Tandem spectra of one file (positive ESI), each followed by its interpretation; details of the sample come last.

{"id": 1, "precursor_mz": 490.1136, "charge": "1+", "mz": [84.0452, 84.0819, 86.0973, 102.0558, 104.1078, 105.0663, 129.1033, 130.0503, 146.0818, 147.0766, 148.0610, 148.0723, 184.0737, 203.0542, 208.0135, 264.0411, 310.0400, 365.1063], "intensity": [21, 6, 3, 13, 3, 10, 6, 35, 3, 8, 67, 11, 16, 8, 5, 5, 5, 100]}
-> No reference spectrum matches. Tentative formulas, best first: C18H24N3O11S+, score 0.23. Fragments with one fitting formula: 147.0766 C5H11N2O3+, 130.0503 C5H8NO3+, 129.1033 C6H13N2O+, 105.0663 C3H9N2O2+, 102.0558 C4H8NO2+, 84.0452 C4H6NO+. RT 37 s.

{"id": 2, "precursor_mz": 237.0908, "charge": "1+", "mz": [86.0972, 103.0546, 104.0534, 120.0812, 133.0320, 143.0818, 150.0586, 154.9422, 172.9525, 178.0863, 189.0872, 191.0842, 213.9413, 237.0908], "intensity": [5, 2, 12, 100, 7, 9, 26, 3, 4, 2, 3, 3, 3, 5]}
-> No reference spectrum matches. Tentative formulas, best first: C8H17N2O4S+, score 0.90. If right, neutral C8H16N2O4S, [M+H]+. If C8H17N2O4S+: assigned ions: 150.0586 C5H12NO2S+, 143.0818 C6H11N2O2+, 133.0320 C5H9O2S+, 120.0812 C8H10N+, 104.0534 C4H10NS+, 86.0972 C5H12N+. RT 39 s.

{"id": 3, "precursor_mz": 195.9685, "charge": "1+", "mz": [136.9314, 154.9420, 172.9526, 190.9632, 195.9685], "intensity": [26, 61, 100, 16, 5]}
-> Likely inorganic or metal-containing ion. RT 43 s.

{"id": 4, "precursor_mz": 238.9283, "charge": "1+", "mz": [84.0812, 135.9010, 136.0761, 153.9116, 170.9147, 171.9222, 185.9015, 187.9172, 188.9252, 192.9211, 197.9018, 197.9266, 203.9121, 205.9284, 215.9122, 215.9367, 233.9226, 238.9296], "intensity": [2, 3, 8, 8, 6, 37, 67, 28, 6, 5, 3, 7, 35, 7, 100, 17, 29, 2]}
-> Likely inorganic or metal-containing ion. RT 45 s.

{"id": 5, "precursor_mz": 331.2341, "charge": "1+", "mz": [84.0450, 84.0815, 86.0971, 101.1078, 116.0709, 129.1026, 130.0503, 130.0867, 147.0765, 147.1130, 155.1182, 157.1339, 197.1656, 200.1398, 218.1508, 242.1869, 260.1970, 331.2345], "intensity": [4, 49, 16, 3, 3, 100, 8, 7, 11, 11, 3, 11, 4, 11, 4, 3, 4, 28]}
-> [M+H]+ of C15H30N4O4; a weak lead is Lys-Ala-Leu, CC(C)CC(NC(=O)C(C)NC(=O)C(N)CCCCN)C(=O)O or something close to it. RT 48 s.
Chance of each structure for C15H30N4O4 [M+H]+: Lys-Ala-Ile, CCC(C)C(NC(=O)C(C)NC(=O)C(N)CCCCN)C(=O)O 30%; Lys-Ala-Leu, CC(C)CC(NC(=O)C(C)NC(=O)C(N)CCCCN)C(=O)O 12%; Lys-Ile-Ala, CCC(C)C(NC(=O)C(N)CCCCN)C(=O)NC(C)C(=O)O 5%; other 53%
Fragment ions: 84.0815 C5H10N+; 86.0971 C5H12N+; 129.1026 C6H13N2O+; 130.0503 C5H8NO3+; 130.0867 C6H12NO2+; 147.0765 C5H11N2O3+; 147.1130 C6H15N2O2+; 157.1339 C8H17N2O+; 200.1398 C9H18N3O2+; 260.1970 C12H26N3O3+; 331.2345 C15H31N4O4+ (precursor)

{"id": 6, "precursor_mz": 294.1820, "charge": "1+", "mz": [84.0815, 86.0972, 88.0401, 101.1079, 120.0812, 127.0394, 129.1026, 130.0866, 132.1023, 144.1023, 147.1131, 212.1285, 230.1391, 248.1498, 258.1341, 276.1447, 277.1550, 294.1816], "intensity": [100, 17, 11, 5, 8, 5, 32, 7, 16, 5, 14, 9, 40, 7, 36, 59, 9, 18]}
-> C15H24N3O3+; most likely C15H23N3O3 as [M+H]+. No structure assigned. RT 49 s.
Chance of each structure for C15H23N3O3 [M+H]+: Lysylphenylalanine, NCCCCC(N)C(=O)NC(Cc1ccccc1)C(=O)O 47%; phenylalanyllysine, NCCCCC(NC(=O)C(N)Cc1ccccc1)C(=O)O 6%; other 47%
Fragment ions: 84.0815 C5H10N+; 86.0972 C5H12N+; 88.0401 C3H6NO2+; 101.1079 C5H13N2+; 120.0812 C8H10N+; 127.0394 C6H7O3+; 129.1026 C6H13N2O+; 130.0866 C6H12NO2+; 132.1023 C6H14NO2+; 144.1023 C7H14NO2+; 147.1131 C6H15N2O2+; 212.1285 C11H18NO3+; 277.1550 C15H21N2O3+; 294.1816 C15H24N3O3+ (precursor)

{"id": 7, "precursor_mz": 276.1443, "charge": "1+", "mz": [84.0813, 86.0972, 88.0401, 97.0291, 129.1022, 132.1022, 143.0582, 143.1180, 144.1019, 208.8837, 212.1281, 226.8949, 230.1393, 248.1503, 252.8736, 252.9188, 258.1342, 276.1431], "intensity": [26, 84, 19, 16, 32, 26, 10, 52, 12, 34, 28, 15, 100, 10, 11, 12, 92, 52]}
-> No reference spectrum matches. Tentative formulas, best first: C12H22NO6+, score 0.93. If right, neutral C12H21NO6, [M+H]+. If C12H22NO6+: assigned ions: 258.1342 C12H20NO5+, 248.1503 C11H22NO5+, 230.1393 C11H20NO4+, 212.1281 C11H18NO3+, 144.1019 C7H14NO2+, 132.1022 C6H14NO2+, 97.0291 C5H5O2+, 88.0401 C3H6NO2+, 86.0972 C5H12N+, 84.0813 C5H10N+. Losses from the precursor: H2O to 258.1342, CH2O2 to 230.1393, CH2O2 + H2O to 212.1281, C5H8O4 to 144.1019. RT 50 s.

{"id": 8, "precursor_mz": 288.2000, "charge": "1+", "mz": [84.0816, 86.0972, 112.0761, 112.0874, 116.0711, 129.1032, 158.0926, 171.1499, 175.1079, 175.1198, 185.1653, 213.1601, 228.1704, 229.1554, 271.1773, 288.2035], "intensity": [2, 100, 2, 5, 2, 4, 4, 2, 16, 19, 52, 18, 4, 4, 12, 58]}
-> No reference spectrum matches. No formula scored well. Fragments with one fitting formula: 86.0972 C5H12N+. RT 56 s.

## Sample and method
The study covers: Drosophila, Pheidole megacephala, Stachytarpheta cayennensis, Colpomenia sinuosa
Acquired on: Q Exactive
Run details: extract: methanol-water (4:1); latitude and longitude as deposited: 21.64 N, 158.05 W; method: C18 reverse phase, positive mode, Q Exactive; material: insect
Dataset: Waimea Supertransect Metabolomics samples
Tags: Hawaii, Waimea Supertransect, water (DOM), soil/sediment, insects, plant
